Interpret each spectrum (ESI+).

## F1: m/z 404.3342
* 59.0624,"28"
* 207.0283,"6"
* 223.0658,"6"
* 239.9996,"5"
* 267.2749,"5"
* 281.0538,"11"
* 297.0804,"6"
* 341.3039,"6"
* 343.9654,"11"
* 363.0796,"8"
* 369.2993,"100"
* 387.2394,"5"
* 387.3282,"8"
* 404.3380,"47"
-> Mass differences fit H2O + NH3 to 369.2993. Tentative formulas, best first: C22H46NO5+ (26% of fragment height). It comes off at 14.6 min.

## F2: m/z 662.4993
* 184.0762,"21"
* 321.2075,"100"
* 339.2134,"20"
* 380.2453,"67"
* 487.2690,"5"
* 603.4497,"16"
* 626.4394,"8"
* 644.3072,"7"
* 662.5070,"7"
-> Tentative formulas, best first: C39H68NO7+ (71% of fragment height). It comes off at 2.6 min.

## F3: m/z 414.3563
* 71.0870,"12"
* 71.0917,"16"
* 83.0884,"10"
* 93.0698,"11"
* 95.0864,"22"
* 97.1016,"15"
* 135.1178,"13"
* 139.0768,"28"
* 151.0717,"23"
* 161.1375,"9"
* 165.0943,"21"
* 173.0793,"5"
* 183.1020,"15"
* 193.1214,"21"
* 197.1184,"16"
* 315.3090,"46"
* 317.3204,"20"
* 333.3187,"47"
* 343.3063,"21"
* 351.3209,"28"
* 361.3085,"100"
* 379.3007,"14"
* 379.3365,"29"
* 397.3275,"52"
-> Fragments with one fitting formula: 139.0768 C8H11O2+, 135.1178 C10H15+, 97.1016 C7H13+, 95.0864 C7H11+, 93.0698 C7H9+. It comes off at 3.7 min.

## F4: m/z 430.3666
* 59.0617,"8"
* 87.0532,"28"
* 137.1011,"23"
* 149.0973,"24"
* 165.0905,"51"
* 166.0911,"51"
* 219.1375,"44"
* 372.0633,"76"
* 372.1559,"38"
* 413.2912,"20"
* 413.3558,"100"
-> Fragments with one fitting formula: 149.0973 C10H13O+, 59.0617 C2H7N2+. It comes off at 5.0 min.

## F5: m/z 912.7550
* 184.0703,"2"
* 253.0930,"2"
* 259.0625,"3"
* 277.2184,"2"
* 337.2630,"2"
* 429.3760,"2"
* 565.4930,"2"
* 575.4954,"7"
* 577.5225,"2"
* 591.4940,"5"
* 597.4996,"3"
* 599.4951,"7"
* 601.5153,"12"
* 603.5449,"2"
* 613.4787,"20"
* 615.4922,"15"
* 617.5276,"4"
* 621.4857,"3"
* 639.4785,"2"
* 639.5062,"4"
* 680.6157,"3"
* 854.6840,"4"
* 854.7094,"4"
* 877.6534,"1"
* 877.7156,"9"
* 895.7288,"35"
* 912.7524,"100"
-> Mass differences fit NH3 to 895.7288, H2O + NH3 to 877.7156. It comes off at 9.4 min.

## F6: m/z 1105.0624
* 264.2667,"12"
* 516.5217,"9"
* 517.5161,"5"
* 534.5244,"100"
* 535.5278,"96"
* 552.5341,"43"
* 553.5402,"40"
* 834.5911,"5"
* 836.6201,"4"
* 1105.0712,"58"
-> Best ion formula, uncertain: C70H139N2O6+. The selected precursor is its M+1 isotope peak. It comes off at 7.3 min.

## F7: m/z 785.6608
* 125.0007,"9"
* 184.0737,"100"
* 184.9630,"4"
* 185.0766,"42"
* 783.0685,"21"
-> Probably SM 40:2;O2, C45H89N2O6P, as [M+H]+. It comes off at 6.5 min.
Peak formulas, by exact mass: 125.0007 C2H6O4P+ | 184.0737 C5H15NO4P+

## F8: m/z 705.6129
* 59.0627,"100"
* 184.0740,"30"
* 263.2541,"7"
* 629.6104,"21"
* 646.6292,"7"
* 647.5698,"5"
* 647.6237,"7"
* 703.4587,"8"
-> Best ion formula, uncertain: C43H81N2O5+. Another ion of the same compound would help confirm this. It comes off at 8.3 min.

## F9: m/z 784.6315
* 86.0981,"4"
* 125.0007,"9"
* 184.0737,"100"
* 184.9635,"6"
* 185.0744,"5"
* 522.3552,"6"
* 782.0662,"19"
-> Best ion formula, uncertain: C44H87N3O6P+. Another ion of the same compound would help confirm this. It comes off at 6.5 min.
Peak formulas, by exact mass: 125.0007 C2H6O4P+ | 184.0737 C5H15NO4P+

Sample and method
Source: Homo sapiens
Method: positive mode QTOF
Clinical group: bipolar disorder (type I)
Material: fasted plasma
Project: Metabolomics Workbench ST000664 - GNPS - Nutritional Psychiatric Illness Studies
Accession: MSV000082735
